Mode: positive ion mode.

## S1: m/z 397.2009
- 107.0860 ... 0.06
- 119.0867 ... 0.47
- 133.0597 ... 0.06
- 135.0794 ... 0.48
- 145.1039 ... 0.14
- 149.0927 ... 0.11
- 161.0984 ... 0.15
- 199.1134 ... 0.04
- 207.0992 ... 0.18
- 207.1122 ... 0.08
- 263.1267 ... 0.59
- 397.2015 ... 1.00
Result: Tentative composition C24H29O5+. (p = 0.58). Retention time: 1.2 min.
Candidates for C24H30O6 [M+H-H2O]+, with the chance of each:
  Dimethyldibenzylidene sorbitol, Cc1ccc(C2OC3COC(c4ccc(C)c(C)c4)OC3C(C(O)CO)O2)cc1C (10%)
  Cc1cc(C)cc(C2OC3COC(c4cc(C)cc(C)c4)OC3C(C(O)CO)O2)c1 (3%)
  something else (87%)
Peaks:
  107.0860: C8H11+
  119.0867: C9H11+
  135.0794: C9H11O+
  263.1267: C15H19O4+
  397.2015: C24H29O5+ (precursor)

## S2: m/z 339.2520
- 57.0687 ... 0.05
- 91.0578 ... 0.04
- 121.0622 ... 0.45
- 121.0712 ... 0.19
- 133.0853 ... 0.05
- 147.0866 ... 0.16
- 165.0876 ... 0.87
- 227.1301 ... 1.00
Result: Tentative composition C20H35O4+. A better scan would help confirm this. Some main peaks are unassigned, so the spectrum may be mixed. Retention time: 1.2 min.

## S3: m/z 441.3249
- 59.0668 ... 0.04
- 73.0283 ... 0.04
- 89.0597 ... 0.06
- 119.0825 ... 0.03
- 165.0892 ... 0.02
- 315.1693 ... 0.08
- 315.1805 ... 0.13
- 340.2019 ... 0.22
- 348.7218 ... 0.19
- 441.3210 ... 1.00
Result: Small ions: 89.0597 C4H9O2+, 73.0283 C3H5O2+. Possible markers: 89.0597 (polyethylene glycol unit). No confident formula. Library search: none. Retention time: 1.4 min.

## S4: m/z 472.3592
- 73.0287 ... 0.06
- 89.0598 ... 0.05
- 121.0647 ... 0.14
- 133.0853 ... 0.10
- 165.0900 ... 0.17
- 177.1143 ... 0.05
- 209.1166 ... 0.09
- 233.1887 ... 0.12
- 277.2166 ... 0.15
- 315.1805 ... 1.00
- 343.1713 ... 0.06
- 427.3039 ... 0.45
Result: Likely formula C26H46O6 ([M+NH4]+, ion C26H50NO6+). Class: Benzene and substituted derivatives. (p = 0.85). Retention time: 1.2 min.
Candidates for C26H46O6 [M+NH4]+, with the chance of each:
  CCOCCOCCOCCOCCOCCOc1ccc(C(C)(C)CC(C)(C)C)cc1 (12%)
  CCCCCCCC(C)(C)c1ccc(OCCOCCOCCOCCOCCO)cc1 (in silico) (3%)
  something else (85%)
Peaks:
  73.0287: C3H5O2+
  121.0647: C8H9O+
  165.0900: C10H13O2+
  209.1166: C12H17O3+
  233.1887: C16H25O+
  315.1805: C16H27O6+
  427.3039: C24H43O6+ (C2H7N lost)

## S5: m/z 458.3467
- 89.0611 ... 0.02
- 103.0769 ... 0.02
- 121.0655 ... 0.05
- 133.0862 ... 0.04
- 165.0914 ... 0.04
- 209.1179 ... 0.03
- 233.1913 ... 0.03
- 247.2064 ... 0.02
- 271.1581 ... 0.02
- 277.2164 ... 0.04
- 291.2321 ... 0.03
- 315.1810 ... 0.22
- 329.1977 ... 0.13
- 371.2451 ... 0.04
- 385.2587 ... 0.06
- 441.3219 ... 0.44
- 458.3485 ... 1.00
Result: [M+NH4]+ of C25H44O6; best candidate, uncertain: COCCOCCOCCOCCOCCOc1ccc(C(C)(C)CC(C)(C)C)cc1. Class: Benzene and substituted derivatives. (p = 0.56). Retention time: 1.4 min.
Candidates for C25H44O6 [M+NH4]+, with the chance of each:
  COCCOCCOCCOCCOCCOc1ccc(C(C)(C)CC(C)(C)C)cc1 (56%)
  CCCCCCC(C)(C)c1ccc(OCCOCCOCCOCCOCCO)cc1 (4%)
  CCC(C)(C)CC(C)(C)c1ccc(OCCOCCOCCOCCOCCO)cc1 (in silico) (3%)
  something else (37%)
Peaks:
  121.0655: C8H9O+
  165.0914: C10H13O2+
  209.1179: C12H17O3+
  233.1913: C16H25O+
  247.2064: C17H27O+
  315.1810: C16H27O6+
  329.1977: C17H29O6+
  371.2451: C20H35O6+ (C5H13N lost)
  385.2587: C21H37O6+ (C4H11N lost)
  441.3219: C25H45O6+ (NH3 lost)
  458.3485: C25H48NO6+ (precursor)

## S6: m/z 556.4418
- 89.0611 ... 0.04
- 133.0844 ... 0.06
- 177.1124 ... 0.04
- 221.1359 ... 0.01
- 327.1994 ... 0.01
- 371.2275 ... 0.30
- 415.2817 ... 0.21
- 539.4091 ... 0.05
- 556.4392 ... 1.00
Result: [M+NH4]+ of C28H58O9; a weak lead is Octaethylene glycol monododecyl ether, CCCCCCCCCCCCOCCOCCOCCOCCOCCOCCOCCOCCO or something close to it. Retention time: 1.5 min.

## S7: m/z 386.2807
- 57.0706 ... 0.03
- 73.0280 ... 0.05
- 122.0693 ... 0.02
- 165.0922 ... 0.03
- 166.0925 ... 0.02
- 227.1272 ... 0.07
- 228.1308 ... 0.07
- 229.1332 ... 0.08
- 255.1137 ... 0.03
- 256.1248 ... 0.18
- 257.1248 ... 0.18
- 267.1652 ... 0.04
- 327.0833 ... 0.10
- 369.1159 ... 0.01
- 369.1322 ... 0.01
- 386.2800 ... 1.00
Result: Small ions: 165.0922 C10H13O2+, 73.0280 C3H5O2+, 57.0706 C4H9+. No confident formula. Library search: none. Retention time: 1.5 min.

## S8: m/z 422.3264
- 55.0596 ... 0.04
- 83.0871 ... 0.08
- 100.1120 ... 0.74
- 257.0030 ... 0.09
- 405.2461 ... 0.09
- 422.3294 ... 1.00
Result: Small ions: 100.1120 C6H14N+. Tentative formulas, best first: C25H44NO4+ 0.10. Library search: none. Retention time: 1.5 min.

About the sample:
Species: Rattus norvegicus
Study design: Rats selectively bred for low (LCR) or high (HCR) running capacity were sampled at rest or after 10 minutes of exercise. Mitochondria isolated from gastrocnemius muscle were profiled by lipidomics-style LC-MS. The design compares exercise versus rest and the two lines.
Sample metadata: treatment: rest (no exercise); material: isolated skeletal muscle mitochondria (gastrocnemius); strain: low capacity runner (LCR); method: positive mode
Data set: Metabolomics Workbench ST000671 - GNPS - LCR/HCR rat mitochondrial study
MassIVE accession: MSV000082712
